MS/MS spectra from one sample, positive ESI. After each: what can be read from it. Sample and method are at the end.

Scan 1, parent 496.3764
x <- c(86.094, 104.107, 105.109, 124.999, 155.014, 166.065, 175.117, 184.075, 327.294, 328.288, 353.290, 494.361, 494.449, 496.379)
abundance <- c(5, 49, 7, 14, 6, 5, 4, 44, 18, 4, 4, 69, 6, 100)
The ion is C25H55NO6P+. tR 8.3 min.

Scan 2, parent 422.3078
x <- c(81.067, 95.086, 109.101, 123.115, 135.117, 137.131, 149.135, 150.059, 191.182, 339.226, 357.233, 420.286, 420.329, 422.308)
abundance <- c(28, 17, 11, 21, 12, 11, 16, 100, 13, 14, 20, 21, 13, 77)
By mass alone: 135.117 C10H15+, 95.086 C7H11+. tR 8.5 min.

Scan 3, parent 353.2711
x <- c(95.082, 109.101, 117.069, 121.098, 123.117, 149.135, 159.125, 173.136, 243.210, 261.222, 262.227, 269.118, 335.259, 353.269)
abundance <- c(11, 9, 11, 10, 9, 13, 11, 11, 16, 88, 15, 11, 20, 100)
Tentatively the lipid MG 18:3 (C21H36O4, [M+H]+). (p = 0.58). tR 8.6 min.
Fragment ions: 109.101 C8H13+; 117.069 C9H9+; 123.117 C9H15+; 243.210 C18H27+; 261.222 C18H29O+; 335.259 C21H35O3+; 353.269 C21H37O4+ precursor

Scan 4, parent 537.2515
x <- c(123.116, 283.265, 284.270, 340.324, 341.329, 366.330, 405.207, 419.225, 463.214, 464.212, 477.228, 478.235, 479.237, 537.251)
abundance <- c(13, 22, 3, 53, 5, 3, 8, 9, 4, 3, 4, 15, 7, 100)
Ion formula probably C32H33N4O4+. A better scan would help confirm this. tR 8.7 min.

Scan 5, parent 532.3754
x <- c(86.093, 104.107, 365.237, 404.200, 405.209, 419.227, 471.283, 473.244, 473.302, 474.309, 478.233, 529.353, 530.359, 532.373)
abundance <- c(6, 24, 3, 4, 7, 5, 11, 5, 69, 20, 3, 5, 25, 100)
Tentatively the lipid LPC O-18:0 (C26H56NO6P, [M+Na]+). (p = 0.63). tR 8.8 min.
Fragment ions: 104.107 C5H14NO+; 473.302 C23H47NaO6P+; 532.373 C26H56NNaO6P+ precursor

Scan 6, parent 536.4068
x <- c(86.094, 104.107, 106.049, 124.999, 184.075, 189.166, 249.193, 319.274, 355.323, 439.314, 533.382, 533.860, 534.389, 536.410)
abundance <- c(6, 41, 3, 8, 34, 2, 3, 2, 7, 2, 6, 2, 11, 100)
Tentatively the lipid LPC O-20:1 (C28H58NO6P, [M+H]+). (p = 0.53). tR 8.9 min.
Fragment ions: 104.107 C5H14NO+; 106.049 C3H8NO3+; 124.999 C2H6O4P+; 536.410 C28H59NO6P+ precursor

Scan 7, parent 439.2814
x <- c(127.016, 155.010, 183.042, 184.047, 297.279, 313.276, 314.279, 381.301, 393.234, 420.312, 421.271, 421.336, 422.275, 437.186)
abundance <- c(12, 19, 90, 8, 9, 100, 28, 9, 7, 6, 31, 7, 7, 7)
Ion formula probably C21H44O7P+. A better scan would help confirm this. (p = 0.72). tR 9.0 min.
Fragment ions: 127.016 C2H8O4P+; 155.010 C3H8O5P+; 183.042 C5H12O5P+; 297.279 C19H37O2+; 421.271 C21H42O6P+
Structure candidates for C21H43O7P [M+H]+, most likely first: CCCCCCCCCCCCCCCC(=O)OCC(O)COP(=O)(O)OCC: 0.30; CCCCCCCCCCCCCCCC(=O)OCC(O)COP(=O)(OC)OC: 0.08; something else: 0.62

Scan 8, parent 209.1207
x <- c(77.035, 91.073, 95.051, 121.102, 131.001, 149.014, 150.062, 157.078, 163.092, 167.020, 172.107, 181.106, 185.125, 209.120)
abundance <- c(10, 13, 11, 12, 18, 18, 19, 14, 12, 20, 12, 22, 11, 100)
No annotation. tR 9.2 min.

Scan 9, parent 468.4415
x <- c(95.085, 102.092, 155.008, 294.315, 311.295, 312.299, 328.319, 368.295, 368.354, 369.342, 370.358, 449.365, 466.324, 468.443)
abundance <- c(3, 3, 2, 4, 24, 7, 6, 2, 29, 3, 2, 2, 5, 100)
Ion formula probably C29H58NO3+. (p = 0.83). tR 9.4 min.
Fragment ions: 95.085 C7H11+; 102.092 C5H12NO+; 294.315 C20H40N+; 311.295 C20H39O2+; 328.319 C20H42NO2+; 368.354 C23H46NO2+; 468.443 C29H58NO3+ precursor

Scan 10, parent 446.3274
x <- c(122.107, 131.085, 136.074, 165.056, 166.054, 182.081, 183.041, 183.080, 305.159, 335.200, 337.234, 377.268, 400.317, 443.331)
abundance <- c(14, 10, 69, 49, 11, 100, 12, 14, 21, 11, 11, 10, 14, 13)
The ion is C27H44NO4+. A better scan would help confirm this. (p = 0.98). tR 9.4 min.
Fragment ions: 131.085 C10H11+; 136.074 C8H10NO+; 182.081 C9H12NO3+; 183.080 C13H11O+; 377.268 C23H37O4+

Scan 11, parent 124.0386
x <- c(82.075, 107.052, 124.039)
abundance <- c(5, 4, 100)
Ion formula probably C6H6NO2+. A better scan would help confirm this. tR 9.4 min.

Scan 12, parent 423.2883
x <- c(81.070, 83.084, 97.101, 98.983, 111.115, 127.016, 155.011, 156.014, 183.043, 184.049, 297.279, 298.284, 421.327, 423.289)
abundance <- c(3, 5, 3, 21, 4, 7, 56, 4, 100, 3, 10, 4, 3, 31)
Ion formula probably C21H44O6P+. A better scan would help confirm this. (p = 0.77). tR 9.6 min.
Fragment ions: 83.084 C6H11+; 98.983 H4O4P+; 127.016 C2H8O4P+; 155.011 C3H8O5P+; 183.043 C5H12O5P+; 297.279 C19H37O2+; 423.289 C21H44O6P+ precursor

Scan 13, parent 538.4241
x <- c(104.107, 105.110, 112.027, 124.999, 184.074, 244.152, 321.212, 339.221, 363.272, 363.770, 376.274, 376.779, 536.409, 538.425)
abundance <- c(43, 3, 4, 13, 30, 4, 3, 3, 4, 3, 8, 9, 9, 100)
Tentatively the lipid LPC O-20:0 (C28H60NO6P, [M+H]+). (p = 0.65). tR 9.7 min.
Fragment ions: 104.107 C5H14NO+; 124.999 C2H6O4P+; 184.074 C5H15NO4P+; 538.425 C28H61NO6P+ precursor

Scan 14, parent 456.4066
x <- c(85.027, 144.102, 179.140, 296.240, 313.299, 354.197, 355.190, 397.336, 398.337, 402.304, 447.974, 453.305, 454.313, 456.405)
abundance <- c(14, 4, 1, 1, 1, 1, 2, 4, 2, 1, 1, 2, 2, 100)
The ion is C27H54NO4+. tR 9.8 min.

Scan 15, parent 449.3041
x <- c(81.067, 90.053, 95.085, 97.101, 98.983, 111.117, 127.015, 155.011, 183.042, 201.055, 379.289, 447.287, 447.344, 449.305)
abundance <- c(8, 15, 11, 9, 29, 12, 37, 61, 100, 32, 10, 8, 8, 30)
Ion formula probably C23H46O6P+. (p = 0.58). tR 9.9 min.
Fragment ions: 95.085 C7H11+; 97.101 C7H13+; 111.117 C8H15+; 127.015 C2H8O4P+; 155.011 C3H8O5P+; 183.042 C5H12O5P+; 449.305 C23H46O6P+ precursor
Structure candidates for C23H45O6P [M+H]+, most likely first: CCCCCC=CCC=CCCCCCCCCOCC(O)COP(=O)(O)OCC (in silico): 0.10; CCCCCCCCC=CCCCCCCCC1OCC(COP(=O)(OC)OC)O1: 0.05; something else: 0.85

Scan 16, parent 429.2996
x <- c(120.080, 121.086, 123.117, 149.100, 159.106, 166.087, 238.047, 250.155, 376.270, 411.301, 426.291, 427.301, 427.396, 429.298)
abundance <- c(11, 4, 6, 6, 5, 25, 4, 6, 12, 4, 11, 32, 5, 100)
By mass alone: 123.117 C9H15+. tR 10.0 min.

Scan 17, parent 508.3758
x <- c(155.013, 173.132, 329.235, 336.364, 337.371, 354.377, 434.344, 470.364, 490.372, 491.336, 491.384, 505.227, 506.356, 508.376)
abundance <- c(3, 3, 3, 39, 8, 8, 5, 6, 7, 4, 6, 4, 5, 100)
Ion formula probably C26H55NO6P+. (p = 0.82). tR 10.1 min.
Fragment ions: 173.132 C13H17+; 336.364 C23H46N+; 470.364 C23H53NO6P+; 508.376 C26H55NO6P+ precursor

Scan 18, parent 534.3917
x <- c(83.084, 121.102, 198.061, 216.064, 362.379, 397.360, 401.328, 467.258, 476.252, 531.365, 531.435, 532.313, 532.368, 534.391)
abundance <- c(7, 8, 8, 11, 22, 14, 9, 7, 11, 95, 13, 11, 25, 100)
Candidate ion formulas, none certain: C28H57NO6P+ (score 0.12, explains 59%). By mass alone: 121.102 C9H13+. tR 10.2 min.

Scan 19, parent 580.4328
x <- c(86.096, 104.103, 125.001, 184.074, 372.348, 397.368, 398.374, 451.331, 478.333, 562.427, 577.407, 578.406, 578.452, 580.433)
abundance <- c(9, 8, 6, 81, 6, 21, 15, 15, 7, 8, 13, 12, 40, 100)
Likely the lipid LPC 22:0 (C30H62NO7P, [M+H]+). (p = 0.75). tR 10.5 min.
Fragment ions: 86.096 C5H12N+; 125.001 C2H6O4P+; 184.074 C5H15NO4P+; 372.348 C22H46NO3+; 397.368 C25H49O3+; 451.331 C27H48O3P+; 478.333 C24H49NO6P+; 562.427 C30H61NO6P+; 580.433 C30H63NO7P+ precursor

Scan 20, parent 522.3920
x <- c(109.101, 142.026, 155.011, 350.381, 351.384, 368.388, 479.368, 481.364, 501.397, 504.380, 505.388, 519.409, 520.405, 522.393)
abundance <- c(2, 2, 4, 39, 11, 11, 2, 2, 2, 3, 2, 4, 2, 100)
Likely the lipid LPE O-22:1 (C27H56NO6P, [M+H]+). (p = 0.82). tR 10.6 min.
Fragment ions: 109.101 C8H13+; 142.026 C2H9NO4P+; 155.011 C3H8O5P+; 350.381 C24H48N+; 368.388 C24H50NO+; 481.364 C25H54O6P+; 504.380 C27H55NO5P+; 522.393 C27H57NO6P+ precursor

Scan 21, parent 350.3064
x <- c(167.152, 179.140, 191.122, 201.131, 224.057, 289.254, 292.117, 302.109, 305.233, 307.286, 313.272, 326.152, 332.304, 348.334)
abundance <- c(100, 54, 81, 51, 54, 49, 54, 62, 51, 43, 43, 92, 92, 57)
Ion formula probably C22H40NO2+. A better scan would help confirm this. tR 10.6 min.

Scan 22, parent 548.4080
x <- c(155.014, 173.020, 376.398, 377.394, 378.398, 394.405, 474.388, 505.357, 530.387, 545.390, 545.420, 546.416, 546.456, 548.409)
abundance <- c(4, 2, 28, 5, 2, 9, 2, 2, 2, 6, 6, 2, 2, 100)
Ion formula probably C29H59NO6P+. A better scan would help confirm this. tR 10.7 min.

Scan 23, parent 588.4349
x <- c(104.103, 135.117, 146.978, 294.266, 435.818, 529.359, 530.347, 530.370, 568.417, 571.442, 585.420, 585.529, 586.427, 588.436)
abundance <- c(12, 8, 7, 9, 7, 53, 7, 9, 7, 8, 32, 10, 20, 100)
The ion is C30H64NNaO6P+. This ion alone may not settle the call. tR 10.8 min.

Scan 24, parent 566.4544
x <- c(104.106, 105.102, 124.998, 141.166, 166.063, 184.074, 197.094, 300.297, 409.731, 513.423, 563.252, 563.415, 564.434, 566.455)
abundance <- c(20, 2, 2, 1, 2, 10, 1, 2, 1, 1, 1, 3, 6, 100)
Likely the lipid LPC O-22:0 (C30H64NO6P, [M+H]+). (p = 0.75). tR 10.9 min.
Fragment ions: 104.106 C5H14NO+; 166.063 C5H13NO3P+; 197.094 C7H18O4P+; 566.455 C30H65NO6P+ precursor

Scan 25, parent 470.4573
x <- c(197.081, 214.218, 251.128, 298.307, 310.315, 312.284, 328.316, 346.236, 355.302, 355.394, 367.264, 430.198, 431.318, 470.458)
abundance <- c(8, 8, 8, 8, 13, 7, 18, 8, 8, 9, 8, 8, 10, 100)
Ion formula probably C29H60NO3+. A better scan would help confirm this. tR 10.9 min.

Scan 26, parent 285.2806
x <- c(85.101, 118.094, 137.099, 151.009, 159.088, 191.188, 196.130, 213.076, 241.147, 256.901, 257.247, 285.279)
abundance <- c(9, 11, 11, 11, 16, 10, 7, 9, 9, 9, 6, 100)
Ion formula probably C18H37O2+. A better scan would help confirm this. tR 11.3 min.

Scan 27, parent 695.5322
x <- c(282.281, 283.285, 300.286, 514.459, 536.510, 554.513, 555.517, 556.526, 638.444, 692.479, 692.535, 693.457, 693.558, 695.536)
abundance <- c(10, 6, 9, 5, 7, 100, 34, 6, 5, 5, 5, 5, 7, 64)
Ion formula probably C36H76N2O8P+. A better scan would help confirm this. (p = 0.50). tR 11.3 min.
Fragment ions: 282.281 C18H36NO+; 554.513 C34H68NO4+; 695.536 C36H76N2O8P+ precursor

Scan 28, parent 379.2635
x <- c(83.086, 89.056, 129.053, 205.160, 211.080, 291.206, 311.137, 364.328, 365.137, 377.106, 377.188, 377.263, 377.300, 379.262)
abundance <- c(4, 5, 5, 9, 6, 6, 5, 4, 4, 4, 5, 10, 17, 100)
The ion is C24H36NaO2+. This ion alone may not settle the call. tR 11.4 min.

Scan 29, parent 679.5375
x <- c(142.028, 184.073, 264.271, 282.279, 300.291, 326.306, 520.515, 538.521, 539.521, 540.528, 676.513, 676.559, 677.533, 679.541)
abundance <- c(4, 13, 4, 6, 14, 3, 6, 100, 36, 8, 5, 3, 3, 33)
Ion formula probably C36H76N2O7P+. Class: Organic phosphoric acids and derivatives. (p = 0.90). tR 11.6 min.
Fragment ions: 184.073 C5H15NO4P+; 282.279 C18H36NO+; 300.291 C18H38NO2+; 538.521 C34H68NO3+; 679.541 C36H76N2O7P+ precursor

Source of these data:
Organism: Mus musculus
Acquired on: maXis
Preparation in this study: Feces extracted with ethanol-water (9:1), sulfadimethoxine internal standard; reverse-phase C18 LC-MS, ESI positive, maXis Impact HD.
Extract: ethanol-water (9:1)
Genotype: Iga knockout
Strain: C57Bl/6
Method: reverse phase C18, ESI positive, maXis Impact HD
Material: feces
Time: 11 months
Antibiotics: none
Health: obese no IgA
Treatment: high-fat diet
Data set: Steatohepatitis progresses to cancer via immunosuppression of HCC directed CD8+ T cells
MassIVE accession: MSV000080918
